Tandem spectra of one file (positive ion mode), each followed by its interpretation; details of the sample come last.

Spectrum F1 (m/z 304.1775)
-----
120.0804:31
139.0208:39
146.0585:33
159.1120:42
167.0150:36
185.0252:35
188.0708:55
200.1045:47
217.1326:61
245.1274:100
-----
By mass alone: 120.0804 C8H10N+. Retention 1.0 min.

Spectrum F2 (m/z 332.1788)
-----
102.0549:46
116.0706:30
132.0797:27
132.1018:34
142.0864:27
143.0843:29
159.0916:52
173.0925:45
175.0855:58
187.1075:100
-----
By mass alone: 159.0916 C10H11N2+, 143.0843 C11H11+, 132.1018 C6H14NO2+, 132.0797 C9H10N+, 116.0706 C5H10NO2+, 102.0549 C4H8NO2+. Retention 1.1 min.

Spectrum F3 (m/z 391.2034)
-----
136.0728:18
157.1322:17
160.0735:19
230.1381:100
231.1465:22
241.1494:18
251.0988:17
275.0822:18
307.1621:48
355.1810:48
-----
Precursor loses 2 H2O to 355.1810. Retention 1.8 min.

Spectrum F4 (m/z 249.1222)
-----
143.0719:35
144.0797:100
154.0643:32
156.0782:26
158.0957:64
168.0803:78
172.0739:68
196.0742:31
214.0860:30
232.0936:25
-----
Best ion formula, uncertain: C13H17N2O3+. This scan alone may not settle the call. Retention 1.2 min.
Candidates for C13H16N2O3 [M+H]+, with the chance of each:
Indorenate, COC(=O)C(CN)c1c[nH]c2ccc(OC)cc12, p=0.20
2-amino-3-[2-(2-hydroxyethyl)-1H-indol-3-yl]propanoic acid, NC(Cc1c(CCO)[nH]c2ccccc12)C(=O)O, p=0.04
other, p=0.76
Fragment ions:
m/z 214.0860 C13H12NO2+
m/z 196.0742 C13H10NO+
m/z 168.0803 C12H10N+
m/z 158.0957 C11H12N+
m/z 154.0643 C11H8N+
m/z 144.0797 C10H10N+
m/z 143.0719 C10H9N+•

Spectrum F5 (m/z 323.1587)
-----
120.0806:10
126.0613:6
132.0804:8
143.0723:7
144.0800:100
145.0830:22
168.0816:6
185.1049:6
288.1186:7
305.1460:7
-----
Best ion formula, uncertain: C16H23N2O5+. This scan alone may not settle the call. Retention 1.2 min.
Fragment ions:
m/z 144.0800 C10H10N+
m/z 132.0804 C9H10N+
m/z 120.0806 C8H10N+

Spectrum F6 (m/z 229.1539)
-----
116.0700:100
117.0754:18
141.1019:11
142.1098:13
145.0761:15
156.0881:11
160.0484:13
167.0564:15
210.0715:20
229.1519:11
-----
C11H21N2O3+; most likely C11H20N2O3 as [M+H]+. No structure assigned. This scan alone may not settle the call. Retention 1.3 min.
Fragment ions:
m/z 229.1519 C11H21N2O3+ precursor
m/z 145.0761 C9H9N2+
m/z 141.1019 C7H13N2O+
m/z 116.0700 C5H10NO2+

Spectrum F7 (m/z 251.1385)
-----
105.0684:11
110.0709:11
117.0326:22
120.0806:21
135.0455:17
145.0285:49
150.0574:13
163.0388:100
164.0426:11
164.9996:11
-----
[M+H]+ of C13H18N2O3; a weak lead is Caffeoyl putrescin, NCCCCNC(=O)C=Cc1ccc(O)c(O)c1 or something close to it. Retention 1.0 min.
Candidates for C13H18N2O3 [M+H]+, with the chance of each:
Caffeoyl putrescin, NCCCCNC(=O)C=Cc1ccc(O)c(O)c1, p=0.45
other, p=0.55
Fragment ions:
m/z 163.0388 C9H7O3+
m/z 120.0806 C8H10N+
m/z 117.0326 C8H5O+

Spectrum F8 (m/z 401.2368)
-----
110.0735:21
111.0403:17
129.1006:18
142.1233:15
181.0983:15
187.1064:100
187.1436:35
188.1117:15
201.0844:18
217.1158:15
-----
Not annotated. Retention 1.5 min.

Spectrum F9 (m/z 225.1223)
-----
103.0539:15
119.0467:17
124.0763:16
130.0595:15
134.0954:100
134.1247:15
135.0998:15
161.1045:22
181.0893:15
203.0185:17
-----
Best ion formula, uncertain: C11H17N2O3+. This scan alone may not settle the call. Much of the strong signal is not assigned to this ion. Retention 1.5 min.

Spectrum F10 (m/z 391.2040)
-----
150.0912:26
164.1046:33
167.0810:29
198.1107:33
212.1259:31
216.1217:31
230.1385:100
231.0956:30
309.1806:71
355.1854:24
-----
By mass alone: 167.0810 C8H11N2O2+, 150.0912 C9H12NO+. Retention 1.2 min.

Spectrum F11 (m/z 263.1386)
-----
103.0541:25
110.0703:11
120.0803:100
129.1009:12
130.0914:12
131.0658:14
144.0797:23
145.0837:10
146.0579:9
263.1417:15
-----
C14H19N2O3+; most likely C14H18N2O3 as [M+H]+. No structure assigned. Class: Carboxylic acids and derivatives. Retention 1.5 min.
Fragment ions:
m/z 144.0797 C10H10N+
m/z 129.1009 C6H13N2O+
m/z 120.0803 C8H10N+
m/z 103.0541 C8H7+

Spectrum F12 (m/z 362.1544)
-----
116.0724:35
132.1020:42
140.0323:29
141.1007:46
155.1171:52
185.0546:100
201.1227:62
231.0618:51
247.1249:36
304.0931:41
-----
Best ion formula, uncertain: C14H24N3O8+. This scan alone may not settle the call. Retention 0.9 min.
Candidates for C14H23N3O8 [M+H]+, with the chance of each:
Asp-Asp-Leu, CC(C)CC(NC(=O)C(CC(=O)O)NC(=O)C(N)CC(=O)O)C(=O)O, p=0.10
Asp-Asp-Ile, CCC(C)C(NC(=O)C(CC(=O)O)NC(=O)C(N)CC(=O)O)C(=O)O, p=0.06
Asp-Glu-Val, CC(C)C(NC(=O)C(CCC(=O)O)NC(=O)C(N)CC(=O)O)C(=O)O, p=0.03
other, p=0.81
Fragment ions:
m/z 201.1227 C9H17N2O3+
m/z 185.0546 C7H9N2O4+
m/z 155.1171 C8H15N2O+
m/z 132.1020 C6H14NO2+

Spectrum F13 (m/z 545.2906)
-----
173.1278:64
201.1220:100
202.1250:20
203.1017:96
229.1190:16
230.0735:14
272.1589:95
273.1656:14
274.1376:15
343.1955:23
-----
[M+H]+ of C23H40N6O9; a weak lead is CC(NC(=O)C(NC(=O)C(N)C(C)O)C(C)C)C(=O)NC(C)C(=O)N1CCCC1C(=O)NC(CO)C(=O)O or something close to it. This scan alone may not settle the call. Retention 0.8 min.
Candidates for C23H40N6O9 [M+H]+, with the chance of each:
CC(NC(=O)C(NC(=O)C(N)C(C)O)C(C)C)C(=O)NC(C)C(=O)N1CCCC1C(=O)NC(CO)C(=O)O, p=0.33
other, p=0.67
Fragment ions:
m/z 273.1656 C10H21N6O3+
m/z 272.1589 C12H22N3O4+
m/z 229.1190 C11H13N6+
m/z 203.1017 C8H15N2O4+
m/z 201.1220 C9H17N2O3+
m/z 173.1278 C8H17N2O2+

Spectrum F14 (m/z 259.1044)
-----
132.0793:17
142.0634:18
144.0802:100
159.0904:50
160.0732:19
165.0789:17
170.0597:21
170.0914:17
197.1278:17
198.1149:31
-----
By mass alone: 170.0914 C7H12N3O2+, 159.0904 C10H11N2+, 144.0802 C10H10N+. Retention 1.4 min.

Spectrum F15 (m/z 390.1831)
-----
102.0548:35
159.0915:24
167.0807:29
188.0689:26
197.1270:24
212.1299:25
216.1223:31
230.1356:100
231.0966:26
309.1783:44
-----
By mass alone: 159.0915 C10H11N2+, 102.0548 C4H8NO2+. Retention 1.1 min.

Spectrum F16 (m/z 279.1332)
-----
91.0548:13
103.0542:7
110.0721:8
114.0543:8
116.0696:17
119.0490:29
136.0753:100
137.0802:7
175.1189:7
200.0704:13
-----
C14H19N2O4+; most likely C14H18N2O4 as [M+H]+. No structure assigned. Class: Carboxylic acids and derivatives. Retention 0.8 min.
Fragment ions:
m/z 200.0704 C12H10NO2+
m/z 136.0753 C8H10NO+
m/z 119.0490 C8H7O+
m/z 116.0696 C5H10NO2+
m/z 114.0543 C5H8NO2+
m/z 103.0542 C8H7+
m/z 91.0548 C7H7+

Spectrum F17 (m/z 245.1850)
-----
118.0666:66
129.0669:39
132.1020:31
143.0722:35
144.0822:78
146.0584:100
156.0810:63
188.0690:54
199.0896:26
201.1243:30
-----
By mass alone: 132.1020 C6H14NO2+. Retention 1.6 min.

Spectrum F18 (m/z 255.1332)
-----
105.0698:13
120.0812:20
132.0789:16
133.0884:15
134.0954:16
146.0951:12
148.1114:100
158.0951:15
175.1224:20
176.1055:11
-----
C12H19N2O4+; most likely C12H18N2O4 as [M+H]+. No structure assigned. Retention 0.9 min.
Candidates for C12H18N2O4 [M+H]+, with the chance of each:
pyrraline, NC(CCCCn1c(C=O)ccc1CO)C(=O)O, p=0.30
other, p=0.70
Fragment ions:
m/z 176.1055 C11H14NO+
m/z 175.1224 C11H15N2+
m/z 158.0951 C11H12N+
m/z 148.1114 C10H14N+
m/z 146.0951 C10H12N+
m/z 134.0954 C9H12N+
m/z 133.0884 C9H11N+•
m/z 120.0812 C8H10N+
m/z 105.0698 C8H9+

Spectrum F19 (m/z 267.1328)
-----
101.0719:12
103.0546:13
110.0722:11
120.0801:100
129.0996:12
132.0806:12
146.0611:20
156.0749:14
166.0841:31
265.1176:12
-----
Best ion formula, uncertain: C13H19N2O4+. This scan alone may not settle the call. Retention 1.1 min.
Fragment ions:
m/z 132.0806 C9H10N+
m/z 120.0801 C8H10N+
m/z 103.0546 C8H7+

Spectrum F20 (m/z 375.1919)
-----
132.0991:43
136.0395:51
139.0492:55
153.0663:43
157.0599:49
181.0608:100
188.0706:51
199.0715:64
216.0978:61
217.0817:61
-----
Best ion formula, uncertain: C20H27N2O5+. Retention 1.0 min.
Fragment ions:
m/z 217.0817 C8H13N2O5+
m/z 199.0715 C8H11N2O4+
m/z 188.0706 C11H10NO2+
m/z 181.0608 C8H9N2O3+
m/z 157.0599 C6H9N2O3+
m/z 153.0663 C7H9N2O2+
m/z 139.0492 C6H7N2O2+
m/z 136.0395 C7H6NO2+

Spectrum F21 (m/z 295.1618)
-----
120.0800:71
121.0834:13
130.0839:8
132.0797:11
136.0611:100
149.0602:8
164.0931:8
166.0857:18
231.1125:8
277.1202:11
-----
Unassigned. Retention 1.2 min.

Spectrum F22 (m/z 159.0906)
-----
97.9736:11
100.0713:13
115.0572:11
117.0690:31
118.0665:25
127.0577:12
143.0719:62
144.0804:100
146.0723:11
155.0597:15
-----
Best ion formula, uncertain: C10H11N2+. This scan alone may not settle the call. Retention 1.3 min.

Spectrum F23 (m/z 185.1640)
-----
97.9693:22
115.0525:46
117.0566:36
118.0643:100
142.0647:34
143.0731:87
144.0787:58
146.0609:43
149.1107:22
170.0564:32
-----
Unassigned. Retention 0.9 min.

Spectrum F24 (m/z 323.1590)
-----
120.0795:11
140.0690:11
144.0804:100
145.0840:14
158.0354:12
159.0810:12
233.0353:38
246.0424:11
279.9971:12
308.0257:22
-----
Precursor loses C8H13NO5 to 120.0795. By mass alone: 144.0804 C10H10N+. Retention 1.7 min.

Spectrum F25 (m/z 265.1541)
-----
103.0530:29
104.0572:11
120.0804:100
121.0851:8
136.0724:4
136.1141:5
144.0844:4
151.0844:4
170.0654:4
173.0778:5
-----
[M+H]+ of C14H20N2O3; a weak lead is Phenylalanylvaline, CC(C)C(NC(=O)C(N)Cc1ccccc1)C(=O)O or something close to it. Class: Carboxylic acids and derivatives. Retention 1.6 min.
Candidates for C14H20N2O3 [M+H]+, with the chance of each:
Phenylalanylvaline, CC(C)C(NC(=O)C(N)Cc1ccccc1)C(=O)O, p=0.62
other, p=0.38
Fragment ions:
m/z 120.0804 C8H10N+
m/z 103.0530 C8H7+

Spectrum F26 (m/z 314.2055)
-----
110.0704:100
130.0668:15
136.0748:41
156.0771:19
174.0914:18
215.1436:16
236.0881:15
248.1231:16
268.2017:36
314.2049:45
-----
Best ion formula, uncertain: C15H28N3O4+. This scan alone may not settle the call. Retention 1.1 min.
Fragment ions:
m/z 314.2049 C15H28N3O4+ precursor
m/z 268.2017 C14H26N3O2+
m/z 156.0771 C6H10N3O2+
m/z 136.0748 C8H10NO+
m/z 110.0704 C5H8N3+

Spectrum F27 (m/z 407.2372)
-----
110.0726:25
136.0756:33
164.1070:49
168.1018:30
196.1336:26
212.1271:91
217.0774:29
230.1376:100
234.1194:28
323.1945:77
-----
Best ion formula, uncertain: C18H35N2O8+. This scan alone may not settle the call. Retention 1.9 min.
Fragment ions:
m/z 323.1945 C17H27N2O4+
m/z 230.1376 C11H20NO4+
m/z 212.1271 C11H18NO3+
m/z 196.1336 C11H18NO2+
m/z 168.1018 C9H14NO2+
m/z 164.1070 C10H14NO+
m/z 136.0756 C8H10NO+

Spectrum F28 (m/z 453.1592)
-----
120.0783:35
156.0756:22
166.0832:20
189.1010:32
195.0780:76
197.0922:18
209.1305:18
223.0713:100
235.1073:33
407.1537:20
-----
Precursor loses CH2O2 to 407.1537. By mass alone: 156.0756 C6H10N3O2+. Retention 1.7 min.

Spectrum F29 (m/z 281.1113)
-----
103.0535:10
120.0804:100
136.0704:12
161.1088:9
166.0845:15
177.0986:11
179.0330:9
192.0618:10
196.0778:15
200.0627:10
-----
C13H17N2O5+; most likely C13H16N2O5 as [M+H]+. No structure assigned. This scan alone may not settle the call. Retention 1.3 min.
Candidates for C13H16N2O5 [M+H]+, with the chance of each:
Asp-Phe, NC(CC(=O)O)C(=O)NC(Cc1ccccc1)C(=O)O, p=0.30
H-phe-asp-oh, NC(Cc1ccccc1)C(=O)NC(CC(=O)O)C(=O)O, p=0.11
beta-aspartyl-phenylalanine, NC(CC(=O)NC(Cc1ccccc1)C(=O)O)C(=O)O, p=0.04
other, p=0.55
Fragment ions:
m/z 179.0330 C9H7O4+
m/z 120.0804 C8H10N+
m/z 103.0535 C8H7+

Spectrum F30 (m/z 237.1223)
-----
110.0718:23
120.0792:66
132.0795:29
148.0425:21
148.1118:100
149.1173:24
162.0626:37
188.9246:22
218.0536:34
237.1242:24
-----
Best ion formula, uncertain: C12H17N2O3+. This scan alone may not settle the call. Retention 0.8 min.

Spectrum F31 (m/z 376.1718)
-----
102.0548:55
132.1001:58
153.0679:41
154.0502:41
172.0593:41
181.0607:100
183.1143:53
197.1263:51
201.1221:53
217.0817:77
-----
By mass alone: 154.0502 C7H8NO3+, 102.0548 C4H8NO2+. Retention 1.1 min.

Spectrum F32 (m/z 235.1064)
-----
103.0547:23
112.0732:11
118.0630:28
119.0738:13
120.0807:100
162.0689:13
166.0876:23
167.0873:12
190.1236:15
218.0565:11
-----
C12H15N2O3+; most likely C12H14N2O3 as [M+H]+. No structure assigned. This scan alone may not settle the call. Retention 1.1 min.
Fragment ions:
m/z 120.0807 C8H10N+
m/z 103.0547 C8H7+

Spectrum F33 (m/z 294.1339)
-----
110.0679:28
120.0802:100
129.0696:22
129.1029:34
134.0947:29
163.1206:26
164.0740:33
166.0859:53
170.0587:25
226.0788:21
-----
Best ion formula, uncertain: C15H20NO5+. Retention 0.9 min.

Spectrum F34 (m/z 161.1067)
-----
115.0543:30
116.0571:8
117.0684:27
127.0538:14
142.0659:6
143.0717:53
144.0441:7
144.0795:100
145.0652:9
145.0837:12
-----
Likely Tryptamine, NCCc1c[nH]c2ccccc12 (C10H12N2, [M+H]+). Class: Indoles and derivatives. Retention 1.3 min.
Candidates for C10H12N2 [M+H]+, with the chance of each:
Tryptamine, NCCc1c[nH]c2ccccc12, p=0.81
other, p=0.19
Fragment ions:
m/z 144.0795 C10H10N+
m/z 143.0717 C10H9N+•
m/z 115.0543 C9H7+

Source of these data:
Organisms in the study include: Homo sapiens, Rattus norvegicus
Acquired on: maXis
Preparation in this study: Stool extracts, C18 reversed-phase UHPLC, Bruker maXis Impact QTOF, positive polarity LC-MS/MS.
Material: stool
Method: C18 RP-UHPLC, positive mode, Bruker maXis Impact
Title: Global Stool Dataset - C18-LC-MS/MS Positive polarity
